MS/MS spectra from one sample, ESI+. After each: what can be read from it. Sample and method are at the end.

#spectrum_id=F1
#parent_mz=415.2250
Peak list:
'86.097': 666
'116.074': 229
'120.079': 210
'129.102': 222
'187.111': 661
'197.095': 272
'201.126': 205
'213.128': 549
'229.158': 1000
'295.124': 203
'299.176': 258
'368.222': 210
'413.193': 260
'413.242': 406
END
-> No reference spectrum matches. Formula: undetermined. Fragments with one fitting formula: 86.097 C5H12N+. Commonly read as 86.097 (leucine or isoleucine immonium), though other structures fit. Elutes at 2.1 min.

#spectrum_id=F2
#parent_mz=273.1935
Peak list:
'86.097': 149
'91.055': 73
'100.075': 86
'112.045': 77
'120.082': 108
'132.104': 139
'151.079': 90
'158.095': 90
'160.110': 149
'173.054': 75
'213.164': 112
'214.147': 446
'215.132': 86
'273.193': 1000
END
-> The ion is C12H25N4O3+. This scan alone may not settle the call. Elutes at 2.2 min.

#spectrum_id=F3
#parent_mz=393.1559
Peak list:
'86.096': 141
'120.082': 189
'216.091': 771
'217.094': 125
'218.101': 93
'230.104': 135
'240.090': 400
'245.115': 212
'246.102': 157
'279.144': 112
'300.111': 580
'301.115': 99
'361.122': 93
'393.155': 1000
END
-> Best ion formula, uncertain: C16H21N6O6+. This scan alone may not settle the call. Elutes at 2.3 min.
Ranked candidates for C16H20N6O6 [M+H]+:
- COC(=O)NC(C(=O)OC)C(O)Cc1c(C)nc2n(C)c3nc[nH]c3c(=O)n12 (0.24)
- other (0.76)

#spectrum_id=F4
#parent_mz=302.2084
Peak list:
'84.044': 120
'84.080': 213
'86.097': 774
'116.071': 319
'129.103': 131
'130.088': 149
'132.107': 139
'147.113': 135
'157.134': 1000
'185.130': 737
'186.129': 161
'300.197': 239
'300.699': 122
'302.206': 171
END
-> Peaks explained: 157.134 C8H17N2O+, 86.097 C5H12N+. Likely formula C14H27N3O4 ([M+H]+, ion C14H28N3O4+). Elutes at 2.2 min.
Ranked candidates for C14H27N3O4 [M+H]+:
- Ala-Ile-Val, CCC(C)C(NC(=O)C(C)N)C(=O)NC(C(=O)O)C(C)C (0.06)
- Ala-Leu-Val, CC(C)CC(NC(=O)C(C)N)C(=O)NC(C(=O)O)C(C)C (0.04)
- other (0.90)

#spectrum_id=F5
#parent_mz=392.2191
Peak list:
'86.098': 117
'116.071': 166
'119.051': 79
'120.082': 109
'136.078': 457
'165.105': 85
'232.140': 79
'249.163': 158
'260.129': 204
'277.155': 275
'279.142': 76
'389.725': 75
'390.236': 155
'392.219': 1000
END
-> Best ion formula, uncertain: C20H30N3O5+. This scan alone may not settle the call. Elutes at 2.1 min.
Ranked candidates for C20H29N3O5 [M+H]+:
- Leu-Tyr-Pro, CC(C)CC(N)C(=O)NC(Cc1ccc(O)cc1)C(=O)N1CCCC1C(=O)O (0.11)
- Ile-Tyr-Pro, CCC(C)C(N)C(=O)NC(Cc1ccc(O)cc1)C(=O)N1CCCC1C(=O)O (0.07)
- Tyr-Ile-Pro, CCC(C)C(NC(=O)C(N)Cc1ccc(O)cc1)C(=O)N1CCCC1C(=O)O (0.05)
- Tyr-Leu-Pro, CC(C)CC(NC(=O)C(N)Cc1ccc(O)cc1)C(=O)N1CCCC1C(=O)O (0.05)
- other (0.72)

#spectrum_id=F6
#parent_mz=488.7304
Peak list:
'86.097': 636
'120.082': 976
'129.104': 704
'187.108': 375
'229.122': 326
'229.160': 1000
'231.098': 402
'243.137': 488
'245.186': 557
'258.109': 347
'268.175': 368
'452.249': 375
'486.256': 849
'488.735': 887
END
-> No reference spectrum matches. Formula: undetermined. Fragments with one fitting formula: 120.082 C8H10N+, 86.097 C5H12N+. Commonly read as 120.082 (phenylalanine immonium), 86.097 (leucine or isoleucine immonium), though other structures fit. Elutes at 2.1 min.

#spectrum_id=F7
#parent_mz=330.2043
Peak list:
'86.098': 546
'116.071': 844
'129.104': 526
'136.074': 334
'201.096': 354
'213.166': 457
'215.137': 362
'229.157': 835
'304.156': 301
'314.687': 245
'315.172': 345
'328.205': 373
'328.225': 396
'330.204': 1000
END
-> Tentatively Ile-Thr-Pro, CCC(C)C(N)C(=O)NC(C(=O)N1CCCC1C(=O)O)C(C)O or a related isomer (C15H27N3O5, [M+H]+). This scan alone may not settle the call. Elutes at 2.1 min.
Ranked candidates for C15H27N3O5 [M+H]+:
- Thr-Ile-Pro, CCC(C)C(NC(=O)C(N)C(C)O)C(=O)N1CCCC1C(=O)O (0.07)
- Thr-Leu-Pro, CC(C)CC(NC(=O)C(N)C(C)O)C(=O)N1CCCC1C(=O)O (0.05)
- Ile-Thr-Pro, CCC(C)C(N)C(=O)NC(C(=O)N1CCCC1C(=O)O)C(C)O (0.04)
- Leu-Thr-Pro, CC(C)CC(N)C(=O)NC(C(=O)N1CCCC1C(=O)O)C(C)O (0.03)
- other (0.81)

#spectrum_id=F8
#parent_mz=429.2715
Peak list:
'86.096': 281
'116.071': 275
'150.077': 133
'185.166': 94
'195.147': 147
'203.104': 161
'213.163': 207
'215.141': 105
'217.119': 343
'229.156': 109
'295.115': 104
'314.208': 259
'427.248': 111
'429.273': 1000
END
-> Likely formula C20H36N4O6 ([M+H]+, ion C20H37N4O6+). Class: Polypeptides. This scan alone may not settle the call. Elutes at 2.3 min.

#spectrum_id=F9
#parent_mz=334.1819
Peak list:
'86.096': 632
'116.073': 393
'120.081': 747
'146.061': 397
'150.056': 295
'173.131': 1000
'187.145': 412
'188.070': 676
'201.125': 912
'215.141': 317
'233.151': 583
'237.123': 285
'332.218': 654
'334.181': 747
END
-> Best ion formula, uncertain: C14H28N3O4S+. This scan alone may not settle the call. Elutes at 2.3 min.

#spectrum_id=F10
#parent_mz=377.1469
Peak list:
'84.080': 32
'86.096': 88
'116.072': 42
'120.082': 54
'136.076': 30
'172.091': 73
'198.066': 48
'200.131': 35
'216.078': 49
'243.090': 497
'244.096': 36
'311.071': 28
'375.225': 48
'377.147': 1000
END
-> Fragment formulas: 216.078 C11H10N3O2+, 120.082 C8H10N+, 86.096 C5H12N+. Likely Riboflavin, Cc1cc2nc3c(=O)[nH]c(=O)nc-3n(CC(O)C(O)C(O)CO)c2cc1C (C17H20N4O6, [M+H]+). Elutes at 2.4 min.
Ranked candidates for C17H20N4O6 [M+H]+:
- Riboflavin, Cc1cc2nc3c(=O)[nH]c(=O)nc-3n(CC(O)C(O)C(O)CO)c2cc1C (0.76)
- Cc1cc2nc(-c3nnco3)c(=O)n(CC(O)C(O)C(O)CO)c2cc1C (0.06)
- Cc1cc2nc3[nH]c(=O)n(CC(O)C(O)C(O)CO)c(=O)c3nc2cc1C (0.06)
- Cc1cccc2c1nc1c(=O)n(C)c(=O)nc-1n2CC(O)C(O)C(O)CO (0.04)
- other (0.08)

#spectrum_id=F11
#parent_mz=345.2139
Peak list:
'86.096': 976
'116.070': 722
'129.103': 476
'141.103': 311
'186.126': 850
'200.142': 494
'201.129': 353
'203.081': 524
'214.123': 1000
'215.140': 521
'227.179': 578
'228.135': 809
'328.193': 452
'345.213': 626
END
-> Likely formula C15H28N4O5 ([M+H]+, ion C15H29N4O5+). This scan alone may not settle the call. Elutes at 2.2 min.
Ranked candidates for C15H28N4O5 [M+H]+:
- Ile-Asn-Val, CCC(C)C(N)C(=O)NC(CC(N)=O)C(=O)NC(C(=O)O)C(C)C (0.12)
- Leu-Asn-Val, CC(C)CC(N)C(=O)NC(CC(N)=O)C(=O)NC(C(=O)O)C(C)C (0.07)
- other (0.81)

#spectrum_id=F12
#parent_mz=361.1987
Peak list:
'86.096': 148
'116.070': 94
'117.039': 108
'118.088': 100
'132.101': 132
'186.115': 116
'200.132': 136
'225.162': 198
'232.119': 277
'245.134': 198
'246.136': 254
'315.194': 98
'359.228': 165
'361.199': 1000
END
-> Best ion formula, uncertain: C16H29N2O7+. This scan alone may not settle the call. Elutes at 2.2 min.

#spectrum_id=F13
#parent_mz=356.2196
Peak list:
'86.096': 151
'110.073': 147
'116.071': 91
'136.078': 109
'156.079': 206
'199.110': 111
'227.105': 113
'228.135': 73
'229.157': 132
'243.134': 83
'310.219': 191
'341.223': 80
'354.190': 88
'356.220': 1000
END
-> Best ion formula, uncertain: C17H30N3O5+. This scan alone may not settle the call. Elutes at 2.1 min.

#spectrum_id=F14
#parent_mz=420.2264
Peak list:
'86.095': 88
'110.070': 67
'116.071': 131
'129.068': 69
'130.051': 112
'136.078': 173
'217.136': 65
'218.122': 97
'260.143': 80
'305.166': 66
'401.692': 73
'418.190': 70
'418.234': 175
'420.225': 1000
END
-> Likely formula C20H29N5O5 ([M+H]+, ion C20H30N5O5+). This scan alone may not settle the call. Elutes at 2.2 min.
Ranked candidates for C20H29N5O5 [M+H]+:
- NC(N)=NCCCCC(=O)NC(Cc1ccc(O)cc1)C(=O)N1CCCC1C(=O)O (in silico) (0.16)
- other (0.84)

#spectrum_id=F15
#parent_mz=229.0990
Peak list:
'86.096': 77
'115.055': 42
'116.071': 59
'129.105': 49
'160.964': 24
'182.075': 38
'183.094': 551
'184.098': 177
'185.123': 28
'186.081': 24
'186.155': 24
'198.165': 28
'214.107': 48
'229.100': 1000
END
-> Tentatively CC1=NC(C(=O)O)Cc2c1[nH]c1ccccc21 (C13H12N2O2, [M+H]+). This scan alone may not settle the call. Elutes at 2.3 min.
Ranked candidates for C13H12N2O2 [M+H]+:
- CC1=NC(C(=O)O)Cc2c1[nH]c1ccccc21 (0.55)
- other (0.45)

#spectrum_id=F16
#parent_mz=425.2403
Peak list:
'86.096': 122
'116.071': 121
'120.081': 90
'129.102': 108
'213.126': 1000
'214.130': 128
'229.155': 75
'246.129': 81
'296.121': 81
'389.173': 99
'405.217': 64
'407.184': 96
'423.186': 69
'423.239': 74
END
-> Peaks explained: 213.126 C10H17N2O3+, 86.096 C5H12N+. Best ion formula, uncertain: C20H33N4O6+. Elutes at 2.3 min.

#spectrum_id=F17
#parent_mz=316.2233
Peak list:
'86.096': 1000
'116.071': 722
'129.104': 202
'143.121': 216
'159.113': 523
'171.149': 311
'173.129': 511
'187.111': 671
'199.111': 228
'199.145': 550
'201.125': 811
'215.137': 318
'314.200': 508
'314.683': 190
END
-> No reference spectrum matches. Tentative formulas, best first: C15H30N3O4+ (65% of fragment height). Fragments with one fitting formula: 116.071 C5H10NO2+, 86.096 C5H12N+. Commonly read as 86.096 (leucine or isoleucine immonium), though other structures fit. Elutes at 2.2 min.

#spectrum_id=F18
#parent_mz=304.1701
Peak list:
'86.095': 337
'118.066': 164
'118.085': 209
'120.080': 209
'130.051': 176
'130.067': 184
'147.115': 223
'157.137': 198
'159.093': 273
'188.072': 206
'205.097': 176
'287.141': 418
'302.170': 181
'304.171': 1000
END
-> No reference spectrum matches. Formula: undetermined. Fragments with one fitting formula: 130.067 C9H8N+, 118.066 C8H8N+. Commonly read as 130.067 (indole methylene), though other structures fit. Elutes at 2.4 min.

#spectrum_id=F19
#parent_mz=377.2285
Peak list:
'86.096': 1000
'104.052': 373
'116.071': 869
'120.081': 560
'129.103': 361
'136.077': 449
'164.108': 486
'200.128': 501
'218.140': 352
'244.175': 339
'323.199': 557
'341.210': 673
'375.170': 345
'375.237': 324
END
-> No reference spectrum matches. Tentative formulas, best first: C17H33N2O7+ (70% of fragment height). Precursor loses 2 H2O to 341.210, 3 H2O to 323.199. Fragments with one fitting formula: 116.071 C5H10NO2+, 86.096 C5H12N+. Commonly read as 86.096 (leucine or isoleucine immonium), though other structures fit. Elutes at 2.2 min.

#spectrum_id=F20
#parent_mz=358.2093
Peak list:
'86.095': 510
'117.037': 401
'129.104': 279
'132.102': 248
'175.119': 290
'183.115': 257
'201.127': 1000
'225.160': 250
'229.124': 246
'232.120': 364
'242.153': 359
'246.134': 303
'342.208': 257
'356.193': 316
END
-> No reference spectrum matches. Formula: undetermined. Fragments with one fitting formula: 86.095 C5H12N+. Commonly read as 86.095 (leucine or isoleucine immonium), though other structures fit. Elutes at 2.2 min.

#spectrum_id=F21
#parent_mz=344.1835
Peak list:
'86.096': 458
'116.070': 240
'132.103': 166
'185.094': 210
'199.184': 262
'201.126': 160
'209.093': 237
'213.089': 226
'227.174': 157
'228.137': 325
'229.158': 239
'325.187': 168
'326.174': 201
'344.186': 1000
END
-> Best ion formula, uncertain: C15H26N3O6+. This scan alone may not settle the call. Elutes at 2.1 min.

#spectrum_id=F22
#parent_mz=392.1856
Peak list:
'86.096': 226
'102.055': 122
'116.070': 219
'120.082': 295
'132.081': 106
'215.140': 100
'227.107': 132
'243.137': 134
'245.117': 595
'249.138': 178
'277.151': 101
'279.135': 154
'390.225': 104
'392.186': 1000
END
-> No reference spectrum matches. Formula: undetermined. Fragments with one fitting formula: 120.082 C8H10N+, 102.055 C4H8NO2+, 86.096 C5H12N+. Commonly read as 120.082 (phenylalanine immonium), 86.096 (leucine or isoleucine immonium), though other structures fit. Elutes at 2.3 min.

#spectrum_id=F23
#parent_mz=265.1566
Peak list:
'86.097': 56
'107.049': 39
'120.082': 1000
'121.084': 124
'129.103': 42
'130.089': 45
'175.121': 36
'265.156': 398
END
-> Fragment formulas: 129.103 C6H13N2O+, 120.082 C8H10N+, 86.097 C5H12N+. [M+H]+ of C14H20N2O3; probably Phenylalanylvaline, CC(C)C(NC(=O)C(N)Cc1ccccc1)C(=O)O or a near isomer. Elutes at 2.1 min.
Ranked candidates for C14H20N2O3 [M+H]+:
- Phenylalanylvaline, CC(C)C(NC(=O)C(N)Cc1ccccc1)C(=O)O (0.84)
- other (0.16)

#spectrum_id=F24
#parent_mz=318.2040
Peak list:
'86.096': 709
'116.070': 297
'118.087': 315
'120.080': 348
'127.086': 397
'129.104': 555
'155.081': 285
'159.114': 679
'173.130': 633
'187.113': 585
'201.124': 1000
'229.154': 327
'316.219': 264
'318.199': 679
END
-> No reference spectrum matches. Tentative formulas, best first: C14H28N3O5+ (80% of fragment height). Fragments with one fitting formula: 129.104 C6H13N2O+, 118.087 C5H12NO2+, 116.070 C5H10NO2+, 86.096 C5H12N+. Commonly read as 86.096 (leucine or isoleucine immonium), though other structures fit. Elutes at 2.3 min.

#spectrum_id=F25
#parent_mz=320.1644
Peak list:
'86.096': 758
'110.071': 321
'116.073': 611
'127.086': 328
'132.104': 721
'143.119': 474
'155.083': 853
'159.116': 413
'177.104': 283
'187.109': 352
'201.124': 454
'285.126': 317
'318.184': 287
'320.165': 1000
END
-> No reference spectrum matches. Formula: undetermined. Precursor loses H2O + NH3 to 285.126. Fragments with one fitting formula: 86.096 C5H12N+. Commonly read as 86.096 (leucine or isoleucine immonium), though other structures fit. Elutes at 2.3 min.

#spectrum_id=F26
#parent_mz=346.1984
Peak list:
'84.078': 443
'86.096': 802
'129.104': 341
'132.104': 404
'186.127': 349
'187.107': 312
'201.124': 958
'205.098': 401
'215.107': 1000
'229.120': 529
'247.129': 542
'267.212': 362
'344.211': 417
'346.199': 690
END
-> Peaks explained: 247.129 C10H19N2O5+, 215.107 C14H15O2+, 201.124 C9H17N2O3+, 86.096 C5H12N+. Best ion formula, uncertain: C15H28N3O6+. Elutes at 2.3 min.
Ranked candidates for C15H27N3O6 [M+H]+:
- Leu-Asp-Val, CC(C)CC(N)C(=O)NC(CC(=O)O)C(=O)NC(C(=O)O)C(C)C (0.14)
- Val-Asp-Leu, CC(C)CC(NC(=O)C(CC(=O)O)NC(=O)C(N)C(C)C)C(=O)O (0.08)
- Val-Asp-Ile, CCC(C)C(NC(=O)C(CC(=O)O)NC(=O)C(N)C(C)C)C(=O)O (0.08)
- other (0.70)

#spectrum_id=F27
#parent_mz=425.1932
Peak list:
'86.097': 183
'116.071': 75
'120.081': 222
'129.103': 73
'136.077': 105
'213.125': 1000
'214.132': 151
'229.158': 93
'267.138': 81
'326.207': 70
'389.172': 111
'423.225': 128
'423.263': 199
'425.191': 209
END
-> Likely formula C20H28N2O8 ([M+H]+, ion C20H29N2O8+). This scan alone may not settle the call. Elutes at 2.4 min.
Ranked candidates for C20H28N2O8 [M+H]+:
- O=C(CNC(Cc1ccccc1)C(=O)N1CCCC1C(=O)O)C(O)C(O)C(O)CO (in silico) (0.09)
- O=C(O)C1CCCN1C(=O)C(Cc1ccccc1)NCC1(O)OC(CO)C(O)C1O (in silico) (0.04)
- other (0.87)

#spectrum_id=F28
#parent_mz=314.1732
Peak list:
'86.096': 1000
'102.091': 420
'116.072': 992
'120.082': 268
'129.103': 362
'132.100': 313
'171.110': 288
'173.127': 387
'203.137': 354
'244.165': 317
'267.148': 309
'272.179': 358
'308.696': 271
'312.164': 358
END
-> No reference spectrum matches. Formula: undetermined. Fragments with one fitting formula: 120.082 C8H10N+, 116.072 C5H10NO2+, 86.096 C5H12N+. Commonly read as 120.082 (phenylalanine immonium), 86.096 (leucine or isoleucine immonium), though other structures fit. Elutes at 2.2 min.

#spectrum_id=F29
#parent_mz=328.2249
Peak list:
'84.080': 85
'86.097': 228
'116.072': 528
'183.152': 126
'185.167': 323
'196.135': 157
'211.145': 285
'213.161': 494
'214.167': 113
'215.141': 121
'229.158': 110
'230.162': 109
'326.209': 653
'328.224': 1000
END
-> Assigned ions: 213.161 C11H21N2O2+, 185.167 C10H21N2O+, 116.072 C5H10NO2+. Likely formula C16H29N3O4 ([M+H]+, ion C16H30N3O4+). Elutes at 2.1 min.
Ranked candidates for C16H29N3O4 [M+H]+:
- Leu-Val-Pro, CC(C)CC(N)C(=O)NC(C(=O)N1CCCC1C(=O)O)C(C)C (0.06)
- Ile-Val-Pro, CCC(C)C(N)C(=O)NC(C(=O)N1CCCC1C(=O)O)C(C)C (0.06)
- other (0.88)

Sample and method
Organism: Mus musculus
Acquired on: maXis
Time: 11 months
Antibiotics: none
Strain: C57Bl/6
Genotype: Cd8a knockout
Material: feces
Health: NASH, HCC, CD8KO
Treatment: high-fat diet
Extract: ethanol-water (9:1)
Method: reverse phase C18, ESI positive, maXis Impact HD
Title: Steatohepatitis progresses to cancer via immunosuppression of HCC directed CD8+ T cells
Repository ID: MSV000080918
